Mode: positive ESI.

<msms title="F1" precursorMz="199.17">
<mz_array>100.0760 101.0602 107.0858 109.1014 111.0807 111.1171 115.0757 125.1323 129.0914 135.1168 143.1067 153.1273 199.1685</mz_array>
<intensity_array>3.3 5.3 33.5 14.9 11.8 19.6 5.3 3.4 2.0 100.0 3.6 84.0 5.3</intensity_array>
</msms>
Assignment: Low-mass fragments fit 153.1273 C10H17O+, 115.0757 C6H11O2+, 111.1171 C8H15+, 111.0807 C7H11O+, 109.1014 C8H13+, 101.0602 C5H9O2+. RT 7.7 min.

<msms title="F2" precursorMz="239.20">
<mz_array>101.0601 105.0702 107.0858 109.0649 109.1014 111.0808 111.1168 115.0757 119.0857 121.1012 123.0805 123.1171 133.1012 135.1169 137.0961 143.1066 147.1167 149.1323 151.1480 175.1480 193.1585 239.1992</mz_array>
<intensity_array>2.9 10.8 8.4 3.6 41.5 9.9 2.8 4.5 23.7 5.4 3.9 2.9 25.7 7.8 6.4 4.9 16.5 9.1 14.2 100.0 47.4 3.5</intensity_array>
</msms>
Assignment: Low-mass fragments fit 151.1480 C11H19+, 149.1323 C11H17+, 137.0961 C9H13O+, 135.1169 C10H15+, 111.0808 C7H11O+, 109.1014 C8H13+, 107.0858 C8H11+. RT 7.7 min.

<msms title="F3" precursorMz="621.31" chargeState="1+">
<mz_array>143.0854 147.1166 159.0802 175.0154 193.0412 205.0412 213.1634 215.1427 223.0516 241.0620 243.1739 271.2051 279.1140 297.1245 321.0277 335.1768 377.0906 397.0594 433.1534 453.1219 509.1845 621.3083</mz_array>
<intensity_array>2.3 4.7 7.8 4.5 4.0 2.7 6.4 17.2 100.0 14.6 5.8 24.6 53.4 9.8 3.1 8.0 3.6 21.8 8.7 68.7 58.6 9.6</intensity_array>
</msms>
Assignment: Unassigned. RT 7.7 min.

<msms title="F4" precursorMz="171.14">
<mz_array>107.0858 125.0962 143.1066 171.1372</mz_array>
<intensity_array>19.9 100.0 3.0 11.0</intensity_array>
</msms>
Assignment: Low-mass fragments fit 125.0962 C8H13O+. RT 7.7 min.

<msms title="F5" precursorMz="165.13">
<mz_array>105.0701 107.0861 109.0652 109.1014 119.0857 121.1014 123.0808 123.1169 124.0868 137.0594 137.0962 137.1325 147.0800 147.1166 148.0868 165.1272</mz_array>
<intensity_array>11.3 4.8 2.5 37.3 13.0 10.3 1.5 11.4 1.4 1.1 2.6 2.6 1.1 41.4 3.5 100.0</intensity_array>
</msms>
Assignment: No annotation. RT 7.7 min.

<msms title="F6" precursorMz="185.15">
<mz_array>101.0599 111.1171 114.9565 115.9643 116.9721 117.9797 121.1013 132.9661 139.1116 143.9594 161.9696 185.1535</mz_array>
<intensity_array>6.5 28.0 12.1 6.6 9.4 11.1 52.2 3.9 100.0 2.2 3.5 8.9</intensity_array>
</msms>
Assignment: Not annotated. RT 7.7 min.

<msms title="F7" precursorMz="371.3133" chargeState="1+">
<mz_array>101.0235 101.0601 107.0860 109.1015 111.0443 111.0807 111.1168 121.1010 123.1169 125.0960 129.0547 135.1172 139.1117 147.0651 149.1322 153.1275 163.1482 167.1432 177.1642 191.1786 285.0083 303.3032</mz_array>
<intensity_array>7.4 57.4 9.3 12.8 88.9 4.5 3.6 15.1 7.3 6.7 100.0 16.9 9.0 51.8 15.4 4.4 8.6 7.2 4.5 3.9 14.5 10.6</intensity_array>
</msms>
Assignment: Low-mass fragments fit 167.1432 C11H19O+, 163.1482 C12H19+, 149.1322 C11H17+, 147.0651 C6H11O4+, 139.1117 C9H15O+, 135.1172 C10H15+, 129.0547 C6H9O3+, 125.0960 C8H13O+, 123.1169 C9H15+, 111.0443 C6H7O2+, 109.1015 C8H13+, 107.0860 C8H11+, 101.0601 C5H9O2+, 101.0235 C4H5O3+. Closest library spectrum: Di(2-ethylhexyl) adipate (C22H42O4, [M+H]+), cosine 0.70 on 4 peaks; too weak to name it. RT 7.7 min.

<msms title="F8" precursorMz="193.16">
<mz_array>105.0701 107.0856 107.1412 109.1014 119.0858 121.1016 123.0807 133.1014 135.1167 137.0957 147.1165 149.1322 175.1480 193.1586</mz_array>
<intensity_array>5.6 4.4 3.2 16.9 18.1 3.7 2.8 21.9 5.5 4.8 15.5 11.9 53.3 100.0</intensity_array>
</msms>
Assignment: Low-mass fragments fit 149.1322 C11H17+, 147.1165 C11H15+, 137.0957 C9H13O+, 135.1167 C10H15+, 133.1014 C10H13+, 123.0807 C8H11O+, 119.0858 C9H11+, 109.1014 C8H13+, 107.0856 C8H11+, 105.0701 C8H9+. RT 7.7 min.

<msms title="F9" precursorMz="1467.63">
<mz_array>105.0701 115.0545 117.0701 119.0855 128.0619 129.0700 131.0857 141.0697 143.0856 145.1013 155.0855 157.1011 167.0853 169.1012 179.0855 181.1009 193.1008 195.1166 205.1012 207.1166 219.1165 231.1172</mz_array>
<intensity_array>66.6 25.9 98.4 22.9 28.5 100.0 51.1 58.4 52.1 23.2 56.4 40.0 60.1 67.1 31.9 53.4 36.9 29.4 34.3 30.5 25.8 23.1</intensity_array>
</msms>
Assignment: Low-mass fragments fit 169.1012 C13H13+, 157.1011 C12H13+, 155.0855 C12H11+, 145.1013 C11H13+, 143.0856 C11H11+, 141.0697 C11H9+, 131.0857 C10H11+, 129.0700 C10H9+, 119.0855 C9H11+, 117.0701 C9H9+, 115.0545 C9H7+, 105.0701 C8H9+. RT 7.7 min.

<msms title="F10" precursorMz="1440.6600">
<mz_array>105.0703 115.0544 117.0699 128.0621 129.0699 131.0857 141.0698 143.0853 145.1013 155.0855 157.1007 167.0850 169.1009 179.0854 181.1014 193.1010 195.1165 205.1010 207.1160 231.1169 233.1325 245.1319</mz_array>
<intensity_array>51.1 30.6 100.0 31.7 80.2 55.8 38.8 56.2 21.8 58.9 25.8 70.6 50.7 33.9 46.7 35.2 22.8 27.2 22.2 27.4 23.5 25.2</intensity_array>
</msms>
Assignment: Low-mass fragments fit 169.1009 C13H13+, 157.1007 C12H13+, 155.0855 C12H11+, 145.1013 C11H13+, 143.0853 C11H11+, 141.0698 C11H9+, 131.0857 C10H11+, 129.0699 C10H9+, 117.0699 C9H9+, 115.0544 C9H7+, 105.0703 C8H9+. RT 7.7 min.

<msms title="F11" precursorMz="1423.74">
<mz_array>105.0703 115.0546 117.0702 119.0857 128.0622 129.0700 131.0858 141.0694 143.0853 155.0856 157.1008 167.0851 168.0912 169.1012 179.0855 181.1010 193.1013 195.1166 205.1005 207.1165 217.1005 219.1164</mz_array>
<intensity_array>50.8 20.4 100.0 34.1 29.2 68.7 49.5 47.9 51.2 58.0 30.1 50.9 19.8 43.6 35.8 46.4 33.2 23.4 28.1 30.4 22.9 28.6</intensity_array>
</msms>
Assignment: Low-mass fragments fit 169.1012 C13H13+, 157.1008 C12H13+, 155.0856 C12H11+, 143.0853 C11H11+, 141.0694 C11H9+, 131.0858 C10H11+, 129.0700 C10H9+, 119.0857 C9H11+, 117.0702 C9H9+, 115.0546 C9H7+, 105.0703 C8H9+. RT 7.7 min.

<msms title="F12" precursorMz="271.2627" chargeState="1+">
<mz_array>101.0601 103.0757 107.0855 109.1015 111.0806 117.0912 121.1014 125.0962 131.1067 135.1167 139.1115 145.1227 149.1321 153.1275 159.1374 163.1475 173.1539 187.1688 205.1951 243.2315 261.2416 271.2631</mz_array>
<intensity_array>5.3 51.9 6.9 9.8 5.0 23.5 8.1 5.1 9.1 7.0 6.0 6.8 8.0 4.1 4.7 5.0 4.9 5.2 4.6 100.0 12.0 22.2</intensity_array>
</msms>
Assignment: Low-mass fragments fit 145.1227 C8H17O2+, 131.1067 C7H15O2+, 117.0912 C6H13O2+, 103.0757 C5H11O2+, 101.0601 C5H9O2+. RT 7.8 min.

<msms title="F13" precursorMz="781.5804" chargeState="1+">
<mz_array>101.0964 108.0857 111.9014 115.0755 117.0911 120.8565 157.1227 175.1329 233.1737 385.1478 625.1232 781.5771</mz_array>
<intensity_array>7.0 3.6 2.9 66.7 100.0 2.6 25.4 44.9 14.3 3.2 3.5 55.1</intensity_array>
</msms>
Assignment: Low-mass fragments fit 157.1227 C9H17O2+, 117.0911 C6H13O2+, 115.0755 C6H11O2+, 101.0964 C6H13O+. RT 7.8 min.

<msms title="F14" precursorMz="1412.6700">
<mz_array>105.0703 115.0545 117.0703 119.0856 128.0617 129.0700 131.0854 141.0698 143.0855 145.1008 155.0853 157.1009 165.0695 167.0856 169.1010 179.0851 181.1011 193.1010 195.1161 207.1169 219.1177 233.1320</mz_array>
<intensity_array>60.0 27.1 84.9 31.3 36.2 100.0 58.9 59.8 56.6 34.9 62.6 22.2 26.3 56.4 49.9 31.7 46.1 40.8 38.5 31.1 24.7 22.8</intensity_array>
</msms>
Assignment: Low-mass fragments fit 169.1010 C13H13+, 157.1009 C12H13+, 155.0853 C12H11+, 145.1008 C11H13+, 143.0855 C11H11+, 141.0698 C11H9+, 131.0854 C10H11+, 129.0700 C10H9+, 119.0856 C9H11+, 117.0703 C9H9+, 115.0545 C9H7+, 105.0703 C8H9+. RT 7.8 min.

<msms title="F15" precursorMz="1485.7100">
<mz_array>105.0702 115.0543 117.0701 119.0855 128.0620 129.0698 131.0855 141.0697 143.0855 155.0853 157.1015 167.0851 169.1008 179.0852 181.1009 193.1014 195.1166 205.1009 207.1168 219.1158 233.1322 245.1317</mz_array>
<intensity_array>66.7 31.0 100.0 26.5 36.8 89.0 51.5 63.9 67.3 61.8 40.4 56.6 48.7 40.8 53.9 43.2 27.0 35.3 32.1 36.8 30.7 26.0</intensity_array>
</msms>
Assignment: Low-mass fragments fit 169.1008 C13H13+, 157.1015 C12H13+, 155.0853 C12H11+, 143.0855 C11H11+, 141.0697 C11H9+, 131.0855 C10H11+, 129.0698 C10H9+, 119.0855 C9H11+, 117.0701 C9H9+, 115.0543 C9H7+, 105.0702 C8H9+. RT 7.8 min.

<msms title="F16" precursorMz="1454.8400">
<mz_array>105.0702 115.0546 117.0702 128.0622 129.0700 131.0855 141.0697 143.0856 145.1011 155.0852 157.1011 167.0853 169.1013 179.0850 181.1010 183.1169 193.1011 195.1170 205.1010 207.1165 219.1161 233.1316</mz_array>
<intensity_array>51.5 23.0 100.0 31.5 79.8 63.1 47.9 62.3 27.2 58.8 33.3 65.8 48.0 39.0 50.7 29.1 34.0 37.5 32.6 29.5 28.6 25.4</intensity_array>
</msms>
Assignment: Low-mass fragments fit 169.1013 C13H13+, 157.1011 C12H13+, 155.0852 C12H11+, 145.1011 C11H13+, 143.0856 C11H11+, 141.0697 C11H9+, 131.0855 C10H11+, 129.0700 C10H9+, 117.0702 C9H9+, 115.0546 C9H7+, 105.0702 C8H9+. RT 7.8 min.

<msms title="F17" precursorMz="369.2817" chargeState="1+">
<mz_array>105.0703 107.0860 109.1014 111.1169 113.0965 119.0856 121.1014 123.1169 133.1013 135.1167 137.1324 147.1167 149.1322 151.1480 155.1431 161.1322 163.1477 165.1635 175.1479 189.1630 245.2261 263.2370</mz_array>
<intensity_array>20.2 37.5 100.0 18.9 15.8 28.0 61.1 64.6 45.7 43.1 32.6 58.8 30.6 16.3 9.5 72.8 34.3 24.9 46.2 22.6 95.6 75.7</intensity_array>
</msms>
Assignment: Low-mass fragments fit 165.1635 C12H21+, 163.1477 C12H19+, 161.1322 C12H17+, 155.1431 C10H19O+, 151.1480 C11H19+, 149.1322 C11H17+, 147.1167 C11H15+, 137.1324 C10H17+, 135.1167 C10H15+, 133.1013 C10H13+, 123.1169 C9H15+, 119.0856 C9H11+, 113.0965 C7H13O+, 111.1169 C8H15+, 109.1014 C8H13+, 107.0860 C8H11+, 105.0703 C8H9+. RT 7.8 min.

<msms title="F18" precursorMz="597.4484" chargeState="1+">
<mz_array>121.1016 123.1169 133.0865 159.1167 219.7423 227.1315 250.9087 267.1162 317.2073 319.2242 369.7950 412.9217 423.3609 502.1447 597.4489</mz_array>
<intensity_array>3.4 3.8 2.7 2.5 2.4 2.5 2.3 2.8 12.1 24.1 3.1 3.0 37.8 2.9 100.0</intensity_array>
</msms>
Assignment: Low-mass fragments fit 159.1167 C12H15+, 133.0865 C6H13O3+, 123.1169 C9H15+. RT 7.8 min.

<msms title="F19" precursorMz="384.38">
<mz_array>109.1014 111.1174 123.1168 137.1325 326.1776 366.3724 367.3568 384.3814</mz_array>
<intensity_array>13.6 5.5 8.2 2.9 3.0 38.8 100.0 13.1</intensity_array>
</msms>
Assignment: Low-mass fragments fit 123.1168 C9H15+, 111.1174 C8H15+, 109.1014 C8H13+. RT 7.8 min.

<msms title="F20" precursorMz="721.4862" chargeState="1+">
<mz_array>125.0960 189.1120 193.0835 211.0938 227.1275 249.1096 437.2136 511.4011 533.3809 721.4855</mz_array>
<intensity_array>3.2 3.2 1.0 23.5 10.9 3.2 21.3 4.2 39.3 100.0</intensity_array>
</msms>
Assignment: Low-mass fragments fit 125.0960 C8H13O+. RT 7.9 min.

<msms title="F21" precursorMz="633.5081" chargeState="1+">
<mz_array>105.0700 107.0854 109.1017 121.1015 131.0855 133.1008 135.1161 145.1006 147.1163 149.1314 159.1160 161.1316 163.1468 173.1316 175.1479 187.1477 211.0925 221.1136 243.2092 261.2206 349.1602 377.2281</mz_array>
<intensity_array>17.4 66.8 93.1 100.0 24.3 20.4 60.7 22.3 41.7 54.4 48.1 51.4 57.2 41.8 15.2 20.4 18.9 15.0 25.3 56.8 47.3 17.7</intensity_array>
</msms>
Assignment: Low-mass fragments fit 147.1163 C11H15+, 145.1006 C11H13+, 135.1161 C10H15+, 133.1008 C10H13+, 131.0855 C10H11+, 109.1017 C8H13+, 107.0854 C8H11+, 105.0700 C8H9+. RT 7.9 min.

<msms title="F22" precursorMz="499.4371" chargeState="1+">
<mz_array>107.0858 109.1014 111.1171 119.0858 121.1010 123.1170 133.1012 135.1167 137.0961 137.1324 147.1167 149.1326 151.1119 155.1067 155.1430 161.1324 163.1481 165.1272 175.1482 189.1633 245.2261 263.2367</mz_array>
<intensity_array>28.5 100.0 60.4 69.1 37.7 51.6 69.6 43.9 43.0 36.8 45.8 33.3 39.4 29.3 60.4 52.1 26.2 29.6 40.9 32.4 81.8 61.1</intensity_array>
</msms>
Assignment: Low-mass fragments fit 165.1272 C11H17O+, 163.1481 C12H19+, 161.1324 C12H17+, 155.1430 C10H19O+, 155.1067 C9H15O2+, 151.1119 C10H15O+, 149.1326 C11H17+, 147.1167 C11H15+, 137.1324 C10H17+, 137.0961 C9H13O+, 135.1167 C10H15+, 133.1012 C10H13+, 123.1170 C9H15+, 119.0858 C9H11+, 111.1171 C8H15+, 109.1014 C8H13+, 107.0858 C8H11+. RT 7.9 min.

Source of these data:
Listed for the study as a whole: Homo sapiens, Felis catus
Acquired on: qExactive
Run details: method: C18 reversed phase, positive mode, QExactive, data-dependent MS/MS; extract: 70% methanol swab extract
Data set: Fermentation Festival Samples GNPS
